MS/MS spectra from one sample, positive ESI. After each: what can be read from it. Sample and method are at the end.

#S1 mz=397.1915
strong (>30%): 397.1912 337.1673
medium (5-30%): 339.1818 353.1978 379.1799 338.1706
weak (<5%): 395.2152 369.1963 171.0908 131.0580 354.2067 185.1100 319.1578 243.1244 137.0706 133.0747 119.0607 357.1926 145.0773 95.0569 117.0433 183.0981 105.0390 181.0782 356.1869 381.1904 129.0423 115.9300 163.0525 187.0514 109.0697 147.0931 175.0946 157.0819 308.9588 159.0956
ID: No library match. No confident formula. Mass differences fit H2O to 379.1799, CO to 369.1963. By mass alone: 137.0706 C7H9N2O+, 119.0607 C7H7N2+. Retention 224 s.

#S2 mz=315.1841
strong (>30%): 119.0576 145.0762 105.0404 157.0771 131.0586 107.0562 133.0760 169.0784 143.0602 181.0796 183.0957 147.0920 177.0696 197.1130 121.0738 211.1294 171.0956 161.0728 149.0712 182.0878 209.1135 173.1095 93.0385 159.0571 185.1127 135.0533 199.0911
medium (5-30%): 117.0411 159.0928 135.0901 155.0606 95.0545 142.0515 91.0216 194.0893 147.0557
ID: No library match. No confident formula. By mass alone: 147.0920 C9H11N2+, 145.0762 C9H9N2+, 143.0602 C9H7N2+, 133.0760 C8H9N2+. Retention 224 s.

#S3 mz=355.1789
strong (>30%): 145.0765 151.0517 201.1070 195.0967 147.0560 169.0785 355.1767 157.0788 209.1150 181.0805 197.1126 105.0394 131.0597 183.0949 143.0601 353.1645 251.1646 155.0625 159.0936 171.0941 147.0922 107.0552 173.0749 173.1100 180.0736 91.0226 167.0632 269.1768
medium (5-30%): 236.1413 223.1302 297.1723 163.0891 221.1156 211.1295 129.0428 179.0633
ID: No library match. No confident formula. Mass differences fit C3H2O3 to 269.1768. By mass alone: 147.0922 C9H11N2+, 145.0765 C9H9N2+, 143.0601 C9H7N2+. Retention 228 s.

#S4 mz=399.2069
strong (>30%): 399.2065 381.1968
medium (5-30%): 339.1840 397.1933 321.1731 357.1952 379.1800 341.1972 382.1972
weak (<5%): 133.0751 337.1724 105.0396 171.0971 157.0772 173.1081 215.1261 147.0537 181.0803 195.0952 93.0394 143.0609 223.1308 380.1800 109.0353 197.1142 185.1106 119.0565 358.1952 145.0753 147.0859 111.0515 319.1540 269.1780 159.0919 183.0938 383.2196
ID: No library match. No confident formula. Mass differences fit C2H2O to 357.1952, C2H4O2 to 339.1840. By mass alone: 159.0919 C10H11N2+, 143.0609 C9H7N2+. Retention 231 s.

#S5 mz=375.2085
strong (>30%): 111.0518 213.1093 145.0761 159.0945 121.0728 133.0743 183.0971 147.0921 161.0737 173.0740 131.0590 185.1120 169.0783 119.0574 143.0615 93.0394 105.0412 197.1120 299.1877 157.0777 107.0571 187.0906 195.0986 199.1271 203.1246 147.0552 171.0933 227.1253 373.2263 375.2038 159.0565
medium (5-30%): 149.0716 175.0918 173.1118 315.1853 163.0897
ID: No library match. No confident formula. By mass alone: 147.0921 C9H11N2+, 145.0761 C9H9N2+. Retention 232 s.

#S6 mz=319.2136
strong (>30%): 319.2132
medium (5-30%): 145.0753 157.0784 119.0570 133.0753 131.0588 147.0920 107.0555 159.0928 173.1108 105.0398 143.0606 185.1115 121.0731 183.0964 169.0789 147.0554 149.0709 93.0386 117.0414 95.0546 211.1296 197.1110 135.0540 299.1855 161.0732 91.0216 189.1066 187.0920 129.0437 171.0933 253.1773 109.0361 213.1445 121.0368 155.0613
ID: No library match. No confident formula. By mass alone: 147.0920 C9H11N2+, 143.0606 C9H7N2+. Retention 236 s.

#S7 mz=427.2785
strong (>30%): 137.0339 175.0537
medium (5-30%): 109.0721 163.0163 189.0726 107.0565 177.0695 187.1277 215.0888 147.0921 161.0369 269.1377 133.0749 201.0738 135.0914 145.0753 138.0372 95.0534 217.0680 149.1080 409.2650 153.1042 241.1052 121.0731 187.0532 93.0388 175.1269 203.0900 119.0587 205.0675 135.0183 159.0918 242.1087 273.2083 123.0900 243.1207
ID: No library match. No confident formula. By mass alone: 159.0918 C10H11N2+, 147.0921 C9H11N2+, 135.0914 C8H11N2+. Retention 250 s.

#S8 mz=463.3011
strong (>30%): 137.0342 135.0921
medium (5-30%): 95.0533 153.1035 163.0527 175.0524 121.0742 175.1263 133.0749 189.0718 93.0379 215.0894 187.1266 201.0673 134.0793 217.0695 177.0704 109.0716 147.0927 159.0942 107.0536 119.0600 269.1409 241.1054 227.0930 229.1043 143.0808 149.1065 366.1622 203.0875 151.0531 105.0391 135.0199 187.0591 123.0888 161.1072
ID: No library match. No confident formula. By mass alone: 161.1072 C10H13N2+, 135.0921 C8H11N2+, 119.0600 C7H7N2+. Retention 252 s.

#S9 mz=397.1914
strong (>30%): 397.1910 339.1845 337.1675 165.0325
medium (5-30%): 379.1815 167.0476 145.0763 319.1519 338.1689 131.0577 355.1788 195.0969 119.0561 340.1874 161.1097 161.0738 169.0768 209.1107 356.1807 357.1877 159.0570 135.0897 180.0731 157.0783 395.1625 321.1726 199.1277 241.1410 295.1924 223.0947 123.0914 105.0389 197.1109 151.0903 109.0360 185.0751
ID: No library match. No confident formula. By mass alone: 145.0763 C9H9N2+, 123.0914 C7H11N2+. Retention 256 s.

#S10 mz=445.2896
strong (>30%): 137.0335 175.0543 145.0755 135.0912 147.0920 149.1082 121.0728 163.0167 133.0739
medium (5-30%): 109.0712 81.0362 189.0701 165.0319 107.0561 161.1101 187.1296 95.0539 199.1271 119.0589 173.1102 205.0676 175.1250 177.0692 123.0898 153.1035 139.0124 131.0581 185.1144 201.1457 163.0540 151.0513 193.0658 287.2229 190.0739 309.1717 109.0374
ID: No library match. No confident formula. By mass alone: 147.0920 C9H11N2+, 145.0755 C9H9N2+, 135.0912 C8H11N2+. Retention 257 s.

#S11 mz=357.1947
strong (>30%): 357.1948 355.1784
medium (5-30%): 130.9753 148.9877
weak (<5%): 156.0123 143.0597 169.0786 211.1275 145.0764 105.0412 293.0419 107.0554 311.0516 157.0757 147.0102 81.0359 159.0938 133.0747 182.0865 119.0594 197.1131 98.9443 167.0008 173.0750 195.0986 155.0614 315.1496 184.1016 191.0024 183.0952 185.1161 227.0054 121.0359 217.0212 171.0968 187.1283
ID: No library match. Candidate ion formulas, none certain: C17H30N2O4P+ (44% of fragment height). By mass alone: 157.0757 C10H9N2+, 145.0764 C9H9N2+. Retention 261 s.

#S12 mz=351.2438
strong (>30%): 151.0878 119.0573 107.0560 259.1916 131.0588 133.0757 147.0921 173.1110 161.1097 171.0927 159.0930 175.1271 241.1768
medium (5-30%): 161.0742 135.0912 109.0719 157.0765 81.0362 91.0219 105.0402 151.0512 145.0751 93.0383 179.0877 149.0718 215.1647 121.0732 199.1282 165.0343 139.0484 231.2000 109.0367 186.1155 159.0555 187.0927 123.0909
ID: Tentative composition C23H31N2O+. Much of the strong signal is not assigned to this ion. Retention 263 s.

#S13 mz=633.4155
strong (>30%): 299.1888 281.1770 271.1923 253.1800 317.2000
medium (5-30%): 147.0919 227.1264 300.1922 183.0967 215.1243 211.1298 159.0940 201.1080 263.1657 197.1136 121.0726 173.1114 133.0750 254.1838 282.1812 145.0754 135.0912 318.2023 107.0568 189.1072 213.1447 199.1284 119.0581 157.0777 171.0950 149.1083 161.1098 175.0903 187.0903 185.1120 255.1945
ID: The ion is C40H57O6+. Another ion of the same compound would help confirm this. Much of the strong signal is not assigned to this ion. Retention 269 s.

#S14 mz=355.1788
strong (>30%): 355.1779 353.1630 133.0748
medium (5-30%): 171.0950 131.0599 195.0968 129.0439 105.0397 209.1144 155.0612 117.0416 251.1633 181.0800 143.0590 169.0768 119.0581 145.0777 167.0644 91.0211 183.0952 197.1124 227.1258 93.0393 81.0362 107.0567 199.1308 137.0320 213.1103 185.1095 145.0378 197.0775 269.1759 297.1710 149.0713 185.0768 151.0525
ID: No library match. No confident formula. By mass alone: 131.0599 C8H7N2+. Retention 275 s.

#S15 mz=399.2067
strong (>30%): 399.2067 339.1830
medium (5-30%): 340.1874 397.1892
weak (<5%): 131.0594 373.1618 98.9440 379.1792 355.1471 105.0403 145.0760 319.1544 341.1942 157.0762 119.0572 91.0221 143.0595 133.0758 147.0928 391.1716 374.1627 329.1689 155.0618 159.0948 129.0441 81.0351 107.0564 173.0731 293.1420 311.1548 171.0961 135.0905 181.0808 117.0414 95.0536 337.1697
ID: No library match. No confident formula. By mass alone: 157.0762 C10H9N2+, 145.0760 C9H9N2+. Retention 278 s.

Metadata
Organism or sample type: Sarcophyton glaucum
Instrument: maXis
Material: soft coral tissue, dried
Latitude and longitude as deposited: 7.54 N, 134.47 E
Method: C18 reverse phase, ESI positive, maXis
Extract: dichloromethane-methanol (1:1)
Genotype: clade F
Study: Sarcophyton coral samples from Palau
Keywords: coral
